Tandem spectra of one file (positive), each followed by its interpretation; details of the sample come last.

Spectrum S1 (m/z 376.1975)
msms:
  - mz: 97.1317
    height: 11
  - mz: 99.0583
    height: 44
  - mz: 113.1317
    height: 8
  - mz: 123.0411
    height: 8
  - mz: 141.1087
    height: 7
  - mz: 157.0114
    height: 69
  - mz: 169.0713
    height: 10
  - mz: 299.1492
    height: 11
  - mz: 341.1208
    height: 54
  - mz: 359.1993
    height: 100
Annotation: Tentative composition C17H30NO8+. This scan alone may not settle the call. Much of the strong signal is not assigned to this ion. Eluted at 1.1 min.

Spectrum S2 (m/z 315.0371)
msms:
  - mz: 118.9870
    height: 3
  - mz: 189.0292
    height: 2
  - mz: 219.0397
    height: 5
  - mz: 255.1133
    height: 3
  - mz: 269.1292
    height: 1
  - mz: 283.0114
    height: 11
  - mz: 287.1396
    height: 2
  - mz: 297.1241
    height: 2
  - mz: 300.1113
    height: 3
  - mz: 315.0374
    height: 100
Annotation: Losses from the precursor: CH4O to 283.0114. Tentative composition C7H18NaO8P2+. Eluted at 2.4 min.

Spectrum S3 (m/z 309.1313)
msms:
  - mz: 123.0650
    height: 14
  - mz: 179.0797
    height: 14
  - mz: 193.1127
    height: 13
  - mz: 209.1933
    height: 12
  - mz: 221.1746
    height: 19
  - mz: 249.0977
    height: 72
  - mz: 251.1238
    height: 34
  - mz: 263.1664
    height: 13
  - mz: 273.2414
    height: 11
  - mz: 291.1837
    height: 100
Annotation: Composition C14H22NaO6+; not identified further. This scan alone may not settle the call. Much of the strong signal is not assigned to this ion. Eluted at 2.8 min.

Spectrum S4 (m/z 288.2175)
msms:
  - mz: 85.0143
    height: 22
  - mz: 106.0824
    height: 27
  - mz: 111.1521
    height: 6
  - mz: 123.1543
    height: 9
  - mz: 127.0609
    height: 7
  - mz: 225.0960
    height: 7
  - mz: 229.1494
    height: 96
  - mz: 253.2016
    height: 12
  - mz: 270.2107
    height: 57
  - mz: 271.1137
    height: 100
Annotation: Tentative composition C15H30NO4+. Much of the strong signal is not assigned to this ion. Eluted at 3.0 min.

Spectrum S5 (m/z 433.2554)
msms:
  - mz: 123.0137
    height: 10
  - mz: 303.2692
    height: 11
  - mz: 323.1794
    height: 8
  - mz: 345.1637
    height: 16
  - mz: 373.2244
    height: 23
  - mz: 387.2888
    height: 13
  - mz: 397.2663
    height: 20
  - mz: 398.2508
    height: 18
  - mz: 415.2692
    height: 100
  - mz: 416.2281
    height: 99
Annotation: Losses from the precursor: NH3 to 416.2281. Tentative composition C21H33N6O4+. Eluted at 3.0 min.

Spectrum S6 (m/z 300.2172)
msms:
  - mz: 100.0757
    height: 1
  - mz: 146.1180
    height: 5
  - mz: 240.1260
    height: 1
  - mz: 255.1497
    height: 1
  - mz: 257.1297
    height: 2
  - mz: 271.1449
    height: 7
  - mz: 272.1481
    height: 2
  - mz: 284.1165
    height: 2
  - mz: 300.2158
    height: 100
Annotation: Tentative composition C16H30NO4+. This scan alone may not settle the call. Eluted at 3.4 min.

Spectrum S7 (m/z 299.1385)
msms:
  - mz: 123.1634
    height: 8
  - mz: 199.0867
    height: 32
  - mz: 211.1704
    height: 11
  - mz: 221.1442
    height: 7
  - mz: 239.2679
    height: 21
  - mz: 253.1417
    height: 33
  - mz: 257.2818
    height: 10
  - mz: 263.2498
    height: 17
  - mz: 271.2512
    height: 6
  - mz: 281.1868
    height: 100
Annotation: Tentative composition C17H19N2O3+. This scan alone may not settle the call. Much of the strong signal is not assigned to this ion. Eluted at 3.4 min.

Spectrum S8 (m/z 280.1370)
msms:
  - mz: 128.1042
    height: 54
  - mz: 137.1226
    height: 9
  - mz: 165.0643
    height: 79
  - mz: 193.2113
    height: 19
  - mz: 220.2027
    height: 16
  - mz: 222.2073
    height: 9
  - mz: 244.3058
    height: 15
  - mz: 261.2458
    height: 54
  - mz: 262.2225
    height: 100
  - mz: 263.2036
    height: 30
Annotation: Composition C15H22NO2S+; not identified further. This scan alone may not settle the call. Much of the strong signal is not assigned to this ion. Eluted at 4.8 min.

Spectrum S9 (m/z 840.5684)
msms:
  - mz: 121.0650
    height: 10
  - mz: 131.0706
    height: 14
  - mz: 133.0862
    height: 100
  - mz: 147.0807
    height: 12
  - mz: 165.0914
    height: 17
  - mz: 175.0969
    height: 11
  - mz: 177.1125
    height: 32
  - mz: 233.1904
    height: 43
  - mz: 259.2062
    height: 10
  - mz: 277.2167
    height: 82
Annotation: Ion C42H82NO15+, likely [M+NH4]+ of C42H78O15; structure open. Eluted at 5.4 min.
Candidates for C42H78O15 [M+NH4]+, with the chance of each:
  Triton X-100.14, CC(C)(C)CC(C)(C)c1ccc(OCCOCCOCCOCCOCCOCCOCCOCCOCCOCCOCCOCCOCCOCCO)cc1: 0.45
  CCCCCCCCc1ccc(OCCOCCOCCOCCOCCOCCOCCOCCOCCOCCOCCOCCOCCOCCO)cc1: 0.15
  not listed: 0.40

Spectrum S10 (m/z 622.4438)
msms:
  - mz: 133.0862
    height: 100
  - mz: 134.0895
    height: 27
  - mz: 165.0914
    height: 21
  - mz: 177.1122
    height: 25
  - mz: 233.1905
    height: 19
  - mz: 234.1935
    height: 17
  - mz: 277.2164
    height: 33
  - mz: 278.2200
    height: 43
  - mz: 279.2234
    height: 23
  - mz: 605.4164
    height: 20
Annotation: Losses from the precursor: NH3 to 605.4164. Tentative composition C32H62NO10+. The selected precursor is its M+2 isotope peak. Eluted at 5.8 min.

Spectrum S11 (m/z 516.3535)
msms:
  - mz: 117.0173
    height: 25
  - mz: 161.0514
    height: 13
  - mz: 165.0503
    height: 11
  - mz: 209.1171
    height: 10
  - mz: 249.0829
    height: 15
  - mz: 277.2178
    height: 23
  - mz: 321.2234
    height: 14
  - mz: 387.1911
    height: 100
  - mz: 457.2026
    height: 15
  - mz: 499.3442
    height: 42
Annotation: Composition C27H50NO8+; not identified further. This scan alone may not settle the call. Eluted at 6.4 min.

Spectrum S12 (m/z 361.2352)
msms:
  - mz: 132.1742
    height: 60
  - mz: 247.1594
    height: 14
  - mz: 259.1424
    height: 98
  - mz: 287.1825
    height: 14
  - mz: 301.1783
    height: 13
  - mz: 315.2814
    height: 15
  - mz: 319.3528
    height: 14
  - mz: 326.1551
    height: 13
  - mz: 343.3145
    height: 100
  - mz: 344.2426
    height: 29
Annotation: Tentative composition C20H34NaO4+. This ion alone may not settle the call. Eluted at 6.5 min.

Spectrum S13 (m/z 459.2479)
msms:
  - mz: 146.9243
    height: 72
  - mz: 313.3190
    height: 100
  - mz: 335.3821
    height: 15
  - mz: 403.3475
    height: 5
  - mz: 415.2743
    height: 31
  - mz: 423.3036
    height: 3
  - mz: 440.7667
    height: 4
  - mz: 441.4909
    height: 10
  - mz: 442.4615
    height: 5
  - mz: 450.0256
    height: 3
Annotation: Tentative composition C21H41NaO7P+. This scan alone may not settle the call. Eluted at 7.6 min.

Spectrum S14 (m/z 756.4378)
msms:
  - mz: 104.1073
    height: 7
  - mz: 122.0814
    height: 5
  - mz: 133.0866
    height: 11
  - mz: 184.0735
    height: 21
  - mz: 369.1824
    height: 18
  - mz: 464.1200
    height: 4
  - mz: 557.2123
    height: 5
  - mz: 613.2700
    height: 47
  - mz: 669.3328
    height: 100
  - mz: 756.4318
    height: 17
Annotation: By mass alone: 133.0866 C6H13O3+, 122.0814 C4H12NO3+, 104.1073 C5H14NO+. Candidate ion formulas, none certain: C36H70NO11S2+, score 0.09. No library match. Eluted at 8.3 min.

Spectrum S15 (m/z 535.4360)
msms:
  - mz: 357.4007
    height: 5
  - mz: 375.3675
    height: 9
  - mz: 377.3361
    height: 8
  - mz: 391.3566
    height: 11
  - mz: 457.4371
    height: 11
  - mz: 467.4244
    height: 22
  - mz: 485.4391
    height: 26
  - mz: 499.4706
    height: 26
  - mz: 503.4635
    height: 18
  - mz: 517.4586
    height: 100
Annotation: Tentative composition C33H59O5+. This scan alone may not settle the call. Much of the strong signal is not assigned to this ion. Eluted at 9.6 min.

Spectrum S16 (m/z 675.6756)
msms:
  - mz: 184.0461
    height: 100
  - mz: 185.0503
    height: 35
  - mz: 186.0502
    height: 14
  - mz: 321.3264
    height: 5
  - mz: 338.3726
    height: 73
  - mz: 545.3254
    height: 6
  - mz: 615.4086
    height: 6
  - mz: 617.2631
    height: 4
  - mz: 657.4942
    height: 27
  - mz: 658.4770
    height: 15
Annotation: Composition C44H87N2O2+; not identified further. This scan alone may not settle the call. Much of the strong signal is not assigned to this ion. Eluted at 14.0 min.

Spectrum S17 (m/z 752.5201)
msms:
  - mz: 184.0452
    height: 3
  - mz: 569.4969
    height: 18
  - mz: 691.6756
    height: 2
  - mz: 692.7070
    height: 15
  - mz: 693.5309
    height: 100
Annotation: Tentative composition C40H76NNaO8P+. Eluted at 17.0 min.

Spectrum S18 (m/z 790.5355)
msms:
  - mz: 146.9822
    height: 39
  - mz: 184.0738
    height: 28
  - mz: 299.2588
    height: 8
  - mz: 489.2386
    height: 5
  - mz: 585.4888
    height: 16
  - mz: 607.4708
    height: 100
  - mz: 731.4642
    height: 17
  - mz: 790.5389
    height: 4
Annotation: Losses from the precursor: C3H9N to 731.4642. Ion C43H78NNaO8P+, likely [M+Na]+ of C43H78NO8P; structure open. Likely class: Glycerophospholipids. Eluted at 17.7 min.

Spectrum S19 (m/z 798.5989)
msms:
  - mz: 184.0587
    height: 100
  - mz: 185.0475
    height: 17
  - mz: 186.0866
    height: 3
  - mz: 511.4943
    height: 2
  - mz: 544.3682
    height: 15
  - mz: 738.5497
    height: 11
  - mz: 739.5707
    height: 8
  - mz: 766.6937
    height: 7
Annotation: Tentative composition C45H85NO8P+. This scan alone may not settle the call. Eluted at 19.3 min.

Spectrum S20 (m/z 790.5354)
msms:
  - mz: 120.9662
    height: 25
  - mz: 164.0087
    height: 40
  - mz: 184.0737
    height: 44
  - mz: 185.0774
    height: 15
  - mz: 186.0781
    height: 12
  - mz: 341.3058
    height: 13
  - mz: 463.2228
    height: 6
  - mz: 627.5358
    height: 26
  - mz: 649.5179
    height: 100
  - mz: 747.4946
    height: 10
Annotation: Losses from the precursor: C2H8NO4P to 649.5179. Tentative composition C43H78NNaO8P+. This ion alone may not settle the call. Eluted at 21.1 min.

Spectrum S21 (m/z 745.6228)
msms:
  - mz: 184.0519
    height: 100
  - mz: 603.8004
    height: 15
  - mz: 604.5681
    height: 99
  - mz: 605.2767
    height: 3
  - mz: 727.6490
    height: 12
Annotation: Tentatively the lipid PE-Cer 40:1;O2 (C42H85N2O6P, [M+H]+). Eluted at 21.3 min.

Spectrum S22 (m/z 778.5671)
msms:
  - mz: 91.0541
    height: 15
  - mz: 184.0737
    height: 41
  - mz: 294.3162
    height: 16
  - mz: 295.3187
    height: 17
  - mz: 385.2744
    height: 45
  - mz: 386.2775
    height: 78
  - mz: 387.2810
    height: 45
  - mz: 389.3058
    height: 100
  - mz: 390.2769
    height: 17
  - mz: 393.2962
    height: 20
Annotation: Tentative composition C45H79NO7P+. The selected precursor is its M+2 isotope peak. Eluted at 21.5 min.

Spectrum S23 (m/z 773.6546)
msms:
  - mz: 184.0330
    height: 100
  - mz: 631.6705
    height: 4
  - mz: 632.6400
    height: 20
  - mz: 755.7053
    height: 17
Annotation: Tentative composition C44H90N2O6P+. This scan alone may not settle the call. Much of the strong signal is not assigned to this ion. Eluted at 22.4 min.

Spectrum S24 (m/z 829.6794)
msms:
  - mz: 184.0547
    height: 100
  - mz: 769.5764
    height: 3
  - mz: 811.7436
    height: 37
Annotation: Tentative composition C47H94N2O7P+. This scan alone may not settle the call. Much of the strong signal is not assigned to this ion. Eluted at 22.7 min.

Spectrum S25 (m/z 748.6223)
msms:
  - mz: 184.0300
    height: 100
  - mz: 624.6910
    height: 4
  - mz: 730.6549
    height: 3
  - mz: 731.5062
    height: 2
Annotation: Tentative composition C42H87NO7P+. This scan alone may not settle the call. Eluted at 22.9 min.

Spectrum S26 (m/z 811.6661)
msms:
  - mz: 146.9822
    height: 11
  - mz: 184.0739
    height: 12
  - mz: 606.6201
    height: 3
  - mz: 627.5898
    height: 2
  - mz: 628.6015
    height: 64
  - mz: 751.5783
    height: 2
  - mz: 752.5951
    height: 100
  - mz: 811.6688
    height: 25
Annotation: Losses from the precursor: C3H9N to 752.5951. Probably SM 40:0;O2, C45H93N2O6P, as [M+Na]+. Eluted at 23.6 min.

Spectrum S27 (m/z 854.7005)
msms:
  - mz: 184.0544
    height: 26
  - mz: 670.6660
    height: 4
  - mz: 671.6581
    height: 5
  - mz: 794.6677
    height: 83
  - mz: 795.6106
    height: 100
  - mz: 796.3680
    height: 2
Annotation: Tentative composition C50H97NO7P+. This scan alone may not settle the call. Eluted at 24.1 min.

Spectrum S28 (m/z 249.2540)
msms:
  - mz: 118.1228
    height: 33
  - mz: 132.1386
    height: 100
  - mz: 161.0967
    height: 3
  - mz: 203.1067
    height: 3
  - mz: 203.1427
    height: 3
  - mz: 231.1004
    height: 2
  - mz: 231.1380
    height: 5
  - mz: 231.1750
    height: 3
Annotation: By mass alone: 132.1386 C7H18NO+, 118.1228 C6H16NO+. No formula scored well. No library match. Eluted at 25.2 min.

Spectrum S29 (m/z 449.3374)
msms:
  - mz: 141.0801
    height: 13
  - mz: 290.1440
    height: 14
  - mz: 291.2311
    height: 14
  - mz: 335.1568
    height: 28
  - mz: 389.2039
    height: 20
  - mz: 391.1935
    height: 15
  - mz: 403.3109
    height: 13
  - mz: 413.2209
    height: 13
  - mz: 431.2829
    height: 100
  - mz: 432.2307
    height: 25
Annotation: Tentative composition C26H45N2O4+. This scan alone may not settle the call. Much of the strong signal is not assigned to this ion. Eluted at 25.3 min.

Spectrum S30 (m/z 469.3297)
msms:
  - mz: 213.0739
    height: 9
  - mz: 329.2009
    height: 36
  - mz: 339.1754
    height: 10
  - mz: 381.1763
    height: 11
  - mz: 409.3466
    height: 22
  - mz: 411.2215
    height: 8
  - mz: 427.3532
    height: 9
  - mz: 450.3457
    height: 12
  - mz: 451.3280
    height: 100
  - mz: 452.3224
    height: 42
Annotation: Tentative composition C28H46NaO4+. This ion alone may not settle the call. Eluted at 25.5 min.

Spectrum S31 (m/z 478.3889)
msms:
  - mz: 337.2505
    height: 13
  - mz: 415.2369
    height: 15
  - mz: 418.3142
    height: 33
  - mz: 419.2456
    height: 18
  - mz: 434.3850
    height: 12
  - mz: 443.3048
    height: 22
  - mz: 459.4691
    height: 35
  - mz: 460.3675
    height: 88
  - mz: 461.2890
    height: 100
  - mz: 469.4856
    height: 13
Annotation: Tentative composition C29H52NO4+. This scan alone may not settle the call. Much of the strong signal is not assigned to this ion. Eluted at 25.5 min.

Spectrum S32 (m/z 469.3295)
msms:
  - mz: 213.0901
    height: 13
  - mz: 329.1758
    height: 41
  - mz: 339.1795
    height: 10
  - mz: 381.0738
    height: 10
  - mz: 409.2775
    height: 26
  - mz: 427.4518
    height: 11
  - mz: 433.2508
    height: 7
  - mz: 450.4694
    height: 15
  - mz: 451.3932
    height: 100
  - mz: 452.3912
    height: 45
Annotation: Tentative composition C28H46NaO4+. This ion alone may not settle the call. Eluted at 25.8 min.

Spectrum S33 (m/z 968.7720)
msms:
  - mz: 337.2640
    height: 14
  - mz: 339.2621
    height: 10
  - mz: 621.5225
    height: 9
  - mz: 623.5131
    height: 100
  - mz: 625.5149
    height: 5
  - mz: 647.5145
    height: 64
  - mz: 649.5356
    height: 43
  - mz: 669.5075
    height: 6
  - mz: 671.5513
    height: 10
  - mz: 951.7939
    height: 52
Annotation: Tentative composition C63H102NO6+. This scan alone may not settle the call. Eluted at 26.4 min.

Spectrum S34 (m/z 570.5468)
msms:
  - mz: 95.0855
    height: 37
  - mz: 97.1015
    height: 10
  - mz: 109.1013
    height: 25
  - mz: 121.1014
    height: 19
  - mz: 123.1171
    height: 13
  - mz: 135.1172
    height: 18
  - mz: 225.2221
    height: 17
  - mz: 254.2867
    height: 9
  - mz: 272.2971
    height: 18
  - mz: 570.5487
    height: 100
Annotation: By mass alone: 135.1172 C10H15+, 123.1171 C9H15+, 121.1014 C9H13+, 109.1013 C8H13+, 97.1015 C7H13+, 95.0855 C7H11+. Candidate ion formulas, none certain: C35H72NO4+, score 0.66. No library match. Eluted at 27.7 min.

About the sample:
Organism: Homo sapiens
Acquired on: LTQ Velos ETD
Material: blood plasma
Method: LC-MS/MS lipidomics positive mode
Clinical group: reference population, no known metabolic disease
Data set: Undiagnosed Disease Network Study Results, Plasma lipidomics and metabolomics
